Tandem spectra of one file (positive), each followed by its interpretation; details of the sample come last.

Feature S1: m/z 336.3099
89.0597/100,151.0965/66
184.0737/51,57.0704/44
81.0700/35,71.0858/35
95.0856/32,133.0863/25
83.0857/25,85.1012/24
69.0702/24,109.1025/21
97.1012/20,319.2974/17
By mass alone: 97.1012 C7H13+, 95.0856 C7H11+, 89.0597 C4H9O2+, 85.1012 C6H13+, 83.0857 C6H11+, 81.0700 C6H9+, 71.0858 C5H11+, 69.0702 C5H9+, 57.0704 C4H9+. Often a marker: 89.0597 (polyethylene glycol unit); isomers are possible. No confident formula. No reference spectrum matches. RT = 4.6 min

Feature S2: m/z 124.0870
124.0870/100 (precursor),82.0526/49
83.0604/47 (C4H7N2+),84.9597/37
64.9276/13,81.0448/10 (C4H5N2+)
81.0143/10,102.9703/9
97.0762/9 (C5H9N2+),79.0179/9
107.0603/8 (C6H7N2+),88.0231/8
96.0682/7,83.0563/7
Tentative composition C6H10N3+. RT = 4.3 min

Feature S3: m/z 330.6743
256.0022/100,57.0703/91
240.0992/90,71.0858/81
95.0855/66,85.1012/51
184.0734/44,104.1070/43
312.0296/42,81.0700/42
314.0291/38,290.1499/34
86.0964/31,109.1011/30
By mass alone: 109.1011 C8H13+, 104.1070 C5H14NO+, 95.0855 C7H11+, 86.0964 C5H12N+, 85.1012 C6H13+, 81.0700 C6H9+, 71.0858 C5H11+, 57.0703 C4H9+. Often a marker: 104.1070 (choline); isomers are possible. No confident formula. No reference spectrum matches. RT = 4.2 min

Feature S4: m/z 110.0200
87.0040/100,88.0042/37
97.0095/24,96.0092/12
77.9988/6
Probably not a sample metabolite as such: magnesium adduct ion, MgC2H4N3O+. RT = 4.3 min

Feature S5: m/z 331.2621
331.2622/100 (precursor),105.0699/95 (C8H9+)
119.0857/80 (C9H11+),131.0858/64 (C10H11+)
95.0865/59 (C7H11+),67.0545/56 (C5H7+)
91.0541/55 (C7H7+),81.0699/54 (C6H9+)
133.1015/45 (C10H13+),93.0698/42 (C7H9+)
145.1014/36 (C11H13+),69.0702/34 (C5H9+)
57.0703/30 (C4H9+),107.0857/26 (C8H11+)
Ion C22H35O2+, likely [M+H]+ of C22H34O2; structure open. Class: Fatty Acyls. RT = 4.4 min

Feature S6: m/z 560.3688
104.1070/100 (C5H14NO+),501.2960/29 (C24H47NaO7P+)
146.9819/16 (C2H5NaO4P+),86.0965/15 (C5H12N+)
560.3686/10 (precursor),502.2996/9
105.1104/5,355.3202/5 (C22H43O3+)
A weak lead: LPC 19:0, C27H56NO7P, [M+Na]+. RT = 4.4 min

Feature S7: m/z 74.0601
74.0603/100 (precursor),56.0499/34 (C3H6N+)
57.0339/15 (C3H5O+),58.0296/6 (C2H4NO+)
59.5218/4,57.0455/2
71.0299/2
Ion C3H8NO+, likely [M+H]+ of C3H7NO; structure open. RT = 4.6 min.
Possible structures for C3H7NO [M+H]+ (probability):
- Aminoacetone, CC(=O)CN 0.31
- other 0.69

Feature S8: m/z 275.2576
89.0597/100,57.0703/77 (C4H9+)
107.0702/70 (C4H11O3+),71.0858/55 (C5H11+)
85.1021/33 (C6H13+),59.0498/4 (C3H7O+)
Likely 2-(2-dodecoxyethoxy)ethanol, CCCCCCCCCCCCOCCOCCO or a close isomer (C16H34O3, [M+H]+). Class: Organooxygen compounds. RT = 4.6 min.
Possible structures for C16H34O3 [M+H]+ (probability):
- 2-(2-dodecoxyethoxy)ethanol, CCCCCCCCCCCCOCCOCCO 0.76
- other 0.24

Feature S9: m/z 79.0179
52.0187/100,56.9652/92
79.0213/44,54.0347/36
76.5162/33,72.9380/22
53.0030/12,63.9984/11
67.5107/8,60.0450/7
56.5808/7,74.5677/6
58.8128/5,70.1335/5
Tentative composition C5H3O+. Possibly formed in the source. Much of the strong signal is not assigned to this ion. RT = 4.3 min

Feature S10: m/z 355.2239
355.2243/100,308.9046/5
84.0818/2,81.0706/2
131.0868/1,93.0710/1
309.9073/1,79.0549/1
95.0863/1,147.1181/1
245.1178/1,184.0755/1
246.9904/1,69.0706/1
By mass alone: 95.0863 C7H11+, 93.0710 C7H9+, 84.0818 C5H10N+, 81.0706 C6H9+, 79.0549 C6H7+, 69.0706 C5H9+. Often a marker: 84.0818 (lysine or pipecolate immonium); isomers are possible. No confident formula. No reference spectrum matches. RT = 4.4 min

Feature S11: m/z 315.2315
315.2314/100 (precursor),133.1013/62 (C10H13+)
145.1013/55 (C11H13+),131.0858/54 (C10H11+)
159.1169/54 (C12H15+),119.0856/43 (C9H11+)
91.0542/38 (C7H7+),117.0700/36 (C9H9+)
173.1327/36 (C13H17+),105.0699/36 (C8H9+)
283.2049/33 (C20H27O+),81.0700/31 (C6H9+)
93.0699/30 (C7H9+),265.1945/29 (C20H25+)
A weak lead: FA 20:5;O methyl ester, C21H32O3, [M+H-H2O]+. RT = 4.4 min

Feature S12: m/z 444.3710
444.3687/100 (precursor),85.0285/98 (C4H5O2+)
60.0812/24 (C3H10N+),57.0703/18 (C4H9+)
71.0858/12 (C5H11+),144.1023/7 (C7H14NO2+)
85.1012/7 (C6H13+),161.0448/6 (C6H9O5+)
Tentative composition C25H50NO5+. RT = 4.2 min.
Possible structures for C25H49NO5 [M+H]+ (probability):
- CCCCCCCCCCCCCCCCOCC(=O)OC(CC(=O)[O-])C[N+](C)(C)C (in silico) 0.20
- other 0.80

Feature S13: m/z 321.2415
163.1118/100 (C11H15O+),71.0858/74 (C5H11+)
57.0704/72 (C4H9+),81.0700/48 (C6H9+)
141.1277/42 (C9H17O+),147.0826/35
219.1744/29 (C15H23O+),145.1014/23 (C11H13+)
67.0546/22 (C5H7+),135.1171/22 (C10H15+)
299.1298/21,123.1169/18 (C9H15+)
121.0650/18 (C8H9O+),164.1153/14
Tentative composition C18H34NaO3+. Another ion of the same compound would help confirm this. RT = 4.4 min

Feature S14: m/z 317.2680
95.0856/100 (C7H11+),299.2576/99 (C18H35O3+)
57.0703/94 (C4H9+),71.0858/75 (C5H11+)
81.0700/61 (C6H9+),69.0702/59 (C5H9+)
89.0598/54,109.1013/52 (C8H13+)
97.1013/45 (C7H13+),83.0857/44 (C6H11+)
85.1013/41 (C6H13+),123.1168/30 (C9H15+)
111.1171/28 (C8H15+),67.0545/25 (C5H7+)
A weak lead: MG 15:0, C18H36O4, [M+H]+. RT = 4.5 min

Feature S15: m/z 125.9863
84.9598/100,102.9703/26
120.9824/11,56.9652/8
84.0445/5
Probably not a sample metabolite as such: calcium adduct ion, CaC3H4NO2+. RT = 4.5 min

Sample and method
Species: Mus musculus
Mass spectrometer: Q-Exactive
Preparation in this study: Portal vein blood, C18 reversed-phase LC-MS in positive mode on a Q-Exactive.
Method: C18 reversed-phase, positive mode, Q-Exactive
Medium: high-fat diet
Treatment: air (control)
Time: 8 weeks
Material: portal vein blood
Genotype: LDLR knockout
Latitude and longitude as deposited: 32.84 N, 117.26 W
Data set: Mouse Blood Metabolites
